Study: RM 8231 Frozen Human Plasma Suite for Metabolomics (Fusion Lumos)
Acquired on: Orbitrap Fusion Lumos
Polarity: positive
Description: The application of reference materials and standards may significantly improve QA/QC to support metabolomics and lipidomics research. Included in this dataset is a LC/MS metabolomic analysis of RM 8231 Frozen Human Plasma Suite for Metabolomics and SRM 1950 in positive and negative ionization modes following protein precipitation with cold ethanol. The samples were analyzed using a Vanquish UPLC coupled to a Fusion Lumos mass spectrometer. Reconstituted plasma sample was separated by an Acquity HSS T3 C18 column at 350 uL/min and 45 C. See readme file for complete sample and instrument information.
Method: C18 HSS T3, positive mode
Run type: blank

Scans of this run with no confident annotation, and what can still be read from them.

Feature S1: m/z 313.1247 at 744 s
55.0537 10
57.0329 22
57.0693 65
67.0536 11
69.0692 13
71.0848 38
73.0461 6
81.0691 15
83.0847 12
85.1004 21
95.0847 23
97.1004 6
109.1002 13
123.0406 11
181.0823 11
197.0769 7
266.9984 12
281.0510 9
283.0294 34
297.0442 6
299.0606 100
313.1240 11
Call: Best ion formula, uncertain: C13H22NaO7+. Another ion of the same compound would help confirm this. Confidence 0.67.

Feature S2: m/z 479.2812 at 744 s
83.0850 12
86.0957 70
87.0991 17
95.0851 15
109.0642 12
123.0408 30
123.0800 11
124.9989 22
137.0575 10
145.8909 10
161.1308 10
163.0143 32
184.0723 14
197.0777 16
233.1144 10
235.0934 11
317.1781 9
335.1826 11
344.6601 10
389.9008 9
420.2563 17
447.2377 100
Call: Low-mass fragments fit 161.1308 C12H17+, 123.0800 C8H11O+, 109.0642 C7H9O+, 95.0851 C7H11+, 86.0957 C5H12N+, 83.0850 C6H11+.

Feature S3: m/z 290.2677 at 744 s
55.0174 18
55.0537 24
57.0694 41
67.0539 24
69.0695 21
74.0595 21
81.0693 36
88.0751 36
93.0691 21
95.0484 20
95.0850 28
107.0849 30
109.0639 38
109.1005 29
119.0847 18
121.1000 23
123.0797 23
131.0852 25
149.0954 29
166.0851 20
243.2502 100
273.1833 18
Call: Best ion formula, uncertain: C16H36NO3+. A better scan would help confirm this. Confidence 0.83.

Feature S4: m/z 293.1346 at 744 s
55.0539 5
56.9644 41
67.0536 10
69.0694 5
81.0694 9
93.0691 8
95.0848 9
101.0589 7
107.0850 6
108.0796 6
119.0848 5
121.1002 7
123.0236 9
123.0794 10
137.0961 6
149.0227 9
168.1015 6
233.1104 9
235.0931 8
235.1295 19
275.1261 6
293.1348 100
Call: Best ion formula, uncertain: C14H22NaO5+. A better scan would help confirm this. Confidence 0.76.

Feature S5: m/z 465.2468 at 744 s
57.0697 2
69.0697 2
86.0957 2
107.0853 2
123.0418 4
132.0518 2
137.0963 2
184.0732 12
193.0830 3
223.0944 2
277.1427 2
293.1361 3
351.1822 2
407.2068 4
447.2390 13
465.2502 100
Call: Low-mass fragments fit 107.0853 C8H11+, 86.0957 C5H12N+, 69.0697 C5H9+, 57.0697 C4H9+.

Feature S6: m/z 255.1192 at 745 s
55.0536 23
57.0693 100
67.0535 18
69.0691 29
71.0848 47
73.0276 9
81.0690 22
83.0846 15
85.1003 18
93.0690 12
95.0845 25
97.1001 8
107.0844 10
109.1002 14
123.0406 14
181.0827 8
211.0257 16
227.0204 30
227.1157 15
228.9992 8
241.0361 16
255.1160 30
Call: Low-mass fragments fit 95.0845 C7H11+, 85.1003 C6H13+, 81.0690 C6H9+, 71.0848 C5H11+, 69.0691 C5H9+, 67.0535 C5H7+, 57.0693 C4H9+, 55.0536 C4H7+.

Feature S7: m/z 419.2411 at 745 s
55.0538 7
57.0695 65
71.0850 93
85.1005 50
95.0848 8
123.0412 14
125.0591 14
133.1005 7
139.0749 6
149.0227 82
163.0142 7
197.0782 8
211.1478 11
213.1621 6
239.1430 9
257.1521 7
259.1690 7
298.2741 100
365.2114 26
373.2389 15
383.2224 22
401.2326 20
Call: Best ion formula, uncertain: C24H35O6+. Confidence 0.66.

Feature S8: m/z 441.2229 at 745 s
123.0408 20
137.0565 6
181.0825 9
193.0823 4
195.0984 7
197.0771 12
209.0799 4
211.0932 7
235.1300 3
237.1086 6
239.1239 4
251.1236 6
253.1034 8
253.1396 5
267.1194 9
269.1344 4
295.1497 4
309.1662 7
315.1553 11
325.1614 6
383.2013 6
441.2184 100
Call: Formula candidates: C24H34NaO6+ (95% of fragment height).

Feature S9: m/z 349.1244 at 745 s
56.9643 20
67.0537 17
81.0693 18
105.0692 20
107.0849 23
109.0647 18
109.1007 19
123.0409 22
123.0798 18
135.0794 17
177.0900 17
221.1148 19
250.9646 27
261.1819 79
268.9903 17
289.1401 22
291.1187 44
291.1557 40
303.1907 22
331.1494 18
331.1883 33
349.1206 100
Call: Best ion formula, uncertain: C16H22NaO7+. Confidence 0.59.

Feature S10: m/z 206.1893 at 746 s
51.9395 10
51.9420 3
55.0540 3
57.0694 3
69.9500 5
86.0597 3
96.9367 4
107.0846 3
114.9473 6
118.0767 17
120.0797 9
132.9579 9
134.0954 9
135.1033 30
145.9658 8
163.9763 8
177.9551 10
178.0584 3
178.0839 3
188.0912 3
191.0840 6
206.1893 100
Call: C14H24N+; most likely C14H23N as [M+H]+. No structure assigned.

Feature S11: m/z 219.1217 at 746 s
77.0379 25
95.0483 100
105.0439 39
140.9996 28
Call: Best ion formula, uncertain: C10H19O5+. Another ion of the same compound would help confirm this. Confidence 0.61.

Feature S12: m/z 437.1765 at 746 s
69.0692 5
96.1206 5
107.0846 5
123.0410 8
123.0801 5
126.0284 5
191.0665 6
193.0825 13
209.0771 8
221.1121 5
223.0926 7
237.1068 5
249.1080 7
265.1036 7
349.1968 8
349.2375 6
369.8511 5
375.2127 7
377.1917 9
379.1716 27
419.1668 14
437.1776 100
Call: Best ion formula, uncertain: C20H30NaO9+. Confidence 0.82.

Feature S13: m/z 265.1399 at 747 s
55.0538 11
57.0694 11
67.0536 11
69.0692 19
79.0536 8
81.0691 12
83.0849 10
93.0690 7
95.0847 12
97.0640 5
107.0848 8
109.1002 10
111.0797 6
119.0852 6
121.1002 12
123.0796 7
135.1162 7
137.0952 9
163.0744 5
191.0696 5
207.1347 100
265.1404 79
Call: Low-mass fragments fit 121.1002 C9H13+, 109.1002 C8H13+, 95.0847 C7H11+, 81.0691 C6H9+, 69.0692 C5H9+, 67.0536 C5H7+, 57.0694 C4H9+, 55.0538 C4H7+.

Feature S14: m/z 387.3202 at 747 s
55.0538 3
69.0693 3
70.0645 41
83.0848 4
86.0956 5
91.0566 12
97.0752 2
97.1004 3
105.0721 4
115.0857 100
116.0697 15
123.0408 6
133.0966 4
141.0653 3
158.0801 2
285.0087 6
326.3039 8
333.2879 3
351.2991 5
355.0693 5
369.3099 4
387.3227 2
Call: [M+H]+ of C21H42N2O4; a weak lead is 3-hydroxyhexadecanoyl ornithine, CCCCCCCCCCCCCC(O)CC(=O)NC(CCCN)C(=O)O or something close to it. Likely class: Carboxylic acids and derivatives. Confidence 0.54.
Candidates for C21H42N2O4 [M+H]+, with the chance of each: 3-hydroxyhexadecanoyl ornithine, CCCCCCCCCCCCCC(O)CC(=O)NC(CCCN)C(=O)O 0.54 | none of these 0.46

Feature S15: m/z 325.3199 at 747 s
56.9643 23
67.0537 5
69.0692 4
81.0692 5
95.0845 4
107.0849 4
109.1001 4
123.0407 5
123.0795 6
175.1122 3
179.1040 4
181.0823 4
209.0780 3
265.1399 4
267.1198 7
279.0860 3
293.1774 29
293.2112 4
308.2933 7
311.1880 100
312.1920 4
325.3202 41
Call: Best ion formula, uncertain: C20H41N2O+. Another ion of the same compound would help confirm this. Some main peaks are unassigned, so the spectrum may be mixed.

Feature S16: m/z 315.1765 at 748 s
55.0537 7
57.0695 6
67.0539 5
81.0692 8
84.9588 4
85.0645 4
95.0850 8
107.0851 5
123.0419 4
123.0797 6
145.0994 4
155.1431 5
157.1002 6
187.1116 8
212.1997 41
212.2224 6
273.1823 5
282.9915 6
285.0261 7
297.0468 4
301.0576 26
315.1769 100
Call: Low-mass fragments fit 157.1002 C12H13+, 123.0797 C8H11O+, 107.0851 C8H11+, 95.0850 C7H11+, 81.0692 C6H9+, 67.0539 C5H7+, 57.0695 C4H9+, 55.0537 C4H7+.

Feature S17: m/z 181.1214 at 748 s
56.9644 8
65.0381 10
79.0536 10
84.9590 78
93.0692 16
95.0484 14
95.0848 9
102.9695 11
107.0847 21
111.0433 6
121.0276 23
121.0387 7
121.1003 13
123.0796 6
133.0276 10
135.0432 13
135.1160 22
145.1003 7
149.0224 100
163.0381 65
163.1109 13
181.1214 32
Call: The ion is C11H17O2+. A better scan would help confirm this. Some main peaks are unassigned, so the spectrum may be mixed.

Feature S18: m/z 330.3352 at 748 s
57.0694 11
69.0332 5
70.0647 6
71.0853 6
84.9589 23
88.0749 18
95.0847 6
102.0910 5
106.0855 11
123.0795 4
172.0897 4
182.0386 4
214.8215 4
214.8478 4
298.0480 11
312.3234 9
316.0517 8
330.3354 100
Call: C20H44NO2+; most likely C20H43NO2 as [M+H]+. No structure assigned. Confidence 0.70.
Candidates, with the chance of each: 2-[hexadecyl(2-hydroxyethyl)amino]ethanol, CCCCCCCCCCCCCCCCN(CCO)CCO as [M+H]+ 0.35 | eicosanoate, CCCCCCCCCCCCCCCCCCCC(=O)O as [M+NH4]+ 0.06 | none of these 0.59

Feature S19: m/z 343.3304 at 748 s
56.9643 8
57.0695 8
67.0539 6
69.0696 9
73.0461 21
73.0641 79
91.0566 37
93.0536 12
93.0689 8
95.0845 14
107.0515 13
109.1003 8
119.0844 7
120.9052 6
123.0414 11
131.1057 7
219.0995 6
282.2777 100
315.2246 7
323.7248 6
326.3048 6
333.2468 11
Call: Best ion formula, uncertain: C20H43N2O2+. Confidence 0.76.

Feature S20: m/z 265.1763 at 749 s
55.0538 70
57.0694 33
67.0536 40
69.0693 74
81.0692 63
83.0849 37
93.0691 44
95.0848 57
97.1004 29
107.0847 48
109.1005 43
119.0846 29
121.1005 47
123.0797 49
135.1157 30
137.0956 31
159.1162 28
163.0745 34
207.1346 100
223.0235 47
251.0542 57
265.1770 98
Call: C14H26NaO3+; most likely C14H26O3 as [M+Na]+. No structure assigned. Another ion of the same compound would help confirm this. Confidence 0.81.

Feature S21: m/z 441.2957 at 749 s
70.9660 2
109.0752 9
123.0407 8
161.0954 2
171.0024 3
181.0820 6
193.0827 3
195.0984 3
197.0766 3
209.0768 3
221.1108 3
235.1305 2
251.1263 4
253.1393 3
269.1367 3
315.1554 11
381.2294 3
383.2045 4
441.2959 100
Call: C26H42NaO4+; most likely C26H42O4 as [M+Na]+. No structure assigned. Confidence 0.76.
Candidates for C26H42O4 [M+Na]+, with the chance of each: Diisononyl phthalate, CC(C)CCCCCCOC(=O)c1ccccc1C(=O)OCCCCCCC(C)C 0.39 | Bis(3,5,5-trimethylhexyl) phthalate, CC(CCOC(=O)c1ccccc1C(=O)OCCC(C)CC(C)(C)C)CC(C)(C)C 0.06 | bis(2-ethylheptyl) benzene-1,2-dicarboxylate, CCCCCC(CC)COC(=O)c1ccccc1C(=O)OCC(CC)CCCCC 0.05 | none of these 0.50

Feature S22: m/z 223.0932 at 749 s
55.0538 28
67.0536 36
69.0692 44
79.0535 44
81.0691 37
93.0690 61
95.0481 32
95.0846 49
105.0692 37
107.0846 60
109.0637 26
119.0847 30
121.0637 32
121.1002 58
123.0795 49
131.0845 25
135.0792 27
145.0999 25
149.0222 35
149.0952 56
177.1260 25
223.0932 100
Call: Best ion formula, uncertain: C10H16NaO4+. Another ion of the same compound would help confirm this. Confidence 0.59.
